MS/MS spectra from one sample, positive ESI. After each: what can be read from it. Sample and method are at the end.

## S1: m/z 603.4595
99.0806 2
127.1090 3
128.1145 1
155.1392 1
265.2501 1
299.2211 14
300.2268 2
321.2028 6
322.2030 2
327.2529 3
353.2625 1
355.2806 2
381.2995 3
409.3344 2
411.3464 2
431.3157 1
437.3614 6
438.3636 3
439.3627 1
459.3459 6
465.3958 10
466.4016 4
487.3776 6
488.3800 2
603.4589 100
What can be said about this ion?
The ion is C35H64NaO6+. A better scan would help confirm this. It comes off at 704 s.

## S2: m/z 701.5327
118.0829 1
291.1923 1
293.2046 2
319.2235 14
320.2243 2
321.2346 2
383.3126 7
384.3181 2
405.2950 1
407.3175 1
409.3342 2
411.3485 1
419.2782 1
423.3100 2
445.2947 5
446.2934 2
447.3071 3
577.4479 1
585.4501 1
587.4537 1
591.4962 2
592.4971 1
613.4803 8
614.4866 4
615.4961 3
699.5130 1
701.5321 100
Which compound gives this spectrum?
Best ion formula, uncertain: C41H74NaO7+. It comes off at 708 s.
Peaks:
  701.5321 precursor
  615.4961 C39H67O5+ loss of C2H7NaO2
  613.4803 C39H65O5+ loss of C2H9NaO2
  591.4962 C37H67O5+
  419.2782 C25H39O5+
  405.2950 C23H42NaO4+
  383.3126 C23H43O4+

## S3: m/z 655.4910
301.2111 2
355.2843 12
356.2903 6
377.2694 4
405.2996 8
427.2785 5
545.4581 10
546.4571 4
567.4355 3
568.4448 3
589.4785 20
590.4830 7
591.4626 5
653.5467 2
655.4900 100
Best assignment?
Ion C39H68NaO6+, likely [M+Na]+ of C39H68O6; structure open. It comes off at 719 s.

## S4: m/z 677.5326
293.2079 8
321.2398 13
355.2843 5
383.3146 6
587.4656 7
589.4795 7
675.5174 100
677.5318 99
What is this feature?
Best ion formula, uncertain: C39H74NaO7+. It comes off at 701 s.

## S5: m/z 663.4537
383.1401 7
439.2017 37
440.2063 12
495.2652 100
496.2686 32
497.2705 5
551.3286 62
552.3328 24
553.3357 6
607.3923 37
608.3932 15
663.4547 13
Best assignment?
The ion is C42H64O4P+. It comes off at 707 s.

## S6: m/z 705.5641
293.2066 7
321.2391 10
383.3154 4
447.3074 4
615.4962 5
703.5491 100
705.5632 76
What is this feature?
Best ion formula, uncertain: C41H78NaO7+. A better scan would help confirm this. It comes off at 732 s.

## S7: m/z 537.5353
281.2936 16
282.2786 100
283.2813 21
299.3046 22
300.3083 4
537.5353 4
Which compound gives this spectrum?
Tentatively N-[2-(hexadecanoylamino)ethyl]hexadecanamide, CCCCCCCCCCCCCCCC(=O)NCCNC(=O)CCCCCCCCCCCCCCC or a related isomer (C34H68N2O2, [M+H]+). It comes off at 717 s.
Peaks:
  537.5353 precursor
  299.3046 C18H39N2O+
  282.2786 C18H36NO+
  281.2936 C18H37N2+
Chance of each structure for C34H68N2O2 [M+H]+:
  68% N-[2-(hexadecanoylamino)ethyl]hexadecanamide, CCCCCCCCCCCCCCCC(=O)NCCNC(=O)CCCCCCCCCCCCCCC
  32% none of these

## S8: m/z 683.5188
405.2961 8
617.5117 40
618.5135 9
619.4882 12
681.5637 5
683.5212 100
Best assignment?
Best ion formula, uncertain: C41H72NaO6+. It comes off at 757 s.
Peaks:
  683.5212 precursor
  617.5117 C39H69O5+ loss of C2H3NaO

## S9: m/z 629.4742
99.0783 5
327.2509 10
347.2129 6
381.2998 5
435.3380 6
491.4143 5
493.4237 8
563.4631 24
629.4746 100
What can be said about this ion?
Best ion formula, uncertain: C37H66NaO6+. It comes off at 709 s.
Peaks:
  629.4746 precursor
  493.4237 C31H57O4+
  327.2509 C19H35O4+

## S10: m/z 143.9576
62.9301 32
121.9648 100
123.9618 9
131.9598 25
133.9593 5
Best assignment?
Reads as inorganic or metal-containing ion. It comes off at 723 s.

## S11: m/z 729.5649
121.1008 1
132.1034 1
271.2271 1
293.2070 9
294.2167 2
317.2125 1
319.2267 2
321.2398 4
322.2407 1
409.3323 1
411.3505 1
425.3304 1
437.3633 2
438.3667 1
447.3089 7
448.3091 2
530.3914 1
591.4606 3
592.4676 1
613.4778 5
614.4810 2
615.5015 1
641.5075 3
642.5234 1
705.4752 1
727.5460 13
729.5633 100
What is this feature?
Best ion formula, uncertain: C43H78NaO7+. A better scan would help confirm this. It comes off at 727 s.
Peaks:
  729.5633 precursor
  613.4778 C37H66NaO5+
  591.4606 C36H63O6+
  447.3089 C27H43O5+
  321.2398 C20H33O3+
  294.2167 C18H30O3+•
  293.2070 C16H30NaO3+
  121.1008 C9H13+

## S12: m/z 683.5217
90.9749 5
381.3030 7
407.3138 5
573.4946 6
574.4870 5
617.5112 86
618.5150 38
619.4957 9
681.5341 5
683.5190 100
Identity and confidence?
Reads as inorganic or metal-containing ion. It comes off at 756 s.

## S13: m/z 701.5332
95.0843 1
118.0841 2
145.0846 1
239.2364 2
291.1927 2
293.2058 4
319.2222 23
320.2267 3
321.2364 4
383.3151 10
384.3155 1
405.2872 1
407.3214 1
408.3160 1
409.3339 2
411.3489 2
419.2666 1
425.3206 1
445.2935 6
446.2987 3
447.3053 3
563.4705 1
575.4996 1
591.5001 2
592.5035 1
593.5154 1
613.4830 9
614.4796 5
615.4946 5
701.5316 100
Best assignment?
Best ion formula, uncertain: C41H74NaO7+. It comes off at 709 s.
Peaks:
  701.5316 precursor
  447.3053 C25H44NaO5+
  425.3206 C23H46NaO5+
  321.2364 C18H34NaO3+
  319.2222 C18H32NaO3+
  293.2058 C16H30NaO3+
  291.1927 C18H27O3+
  239.2364 C16H31O+
  145.0846 C7H13O3+
  95.0843 C7H11+

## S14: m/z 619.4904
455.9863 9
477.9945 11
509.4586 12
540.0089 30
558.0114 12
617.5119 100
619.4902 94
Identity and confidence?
The ion is C36H68NaO6+. A better scan would help confirm this. Much of the strong signal is not assigned to this ion. It comes off at 765 s.

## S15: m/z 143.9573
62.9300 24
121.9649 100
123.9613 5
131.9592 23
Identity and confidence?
Reads as inorganic or metal-containing ion. It comes off at 756 s.

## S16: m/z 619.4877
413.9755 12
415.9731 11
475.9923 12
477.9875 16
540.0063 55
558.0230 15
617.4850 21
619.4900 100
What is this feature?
Best ion formula, uncertain: C36H68NaO6+. A better scan would help confirm this. Much of the strong signal is not assigned to this ion. It comes off at 758 s.

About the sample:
Source given for the study: food metagenome
Instrument: maXis
Study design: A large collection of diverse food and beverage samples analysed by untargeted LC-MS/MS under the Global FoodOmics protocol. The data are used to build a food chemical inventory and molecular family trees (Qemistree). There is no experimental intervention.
Material: shamrock farms half and half
Method: dilution 1x
Title: GFOP - subsets - Qemistree
Tags: food, global foodomics
Accession: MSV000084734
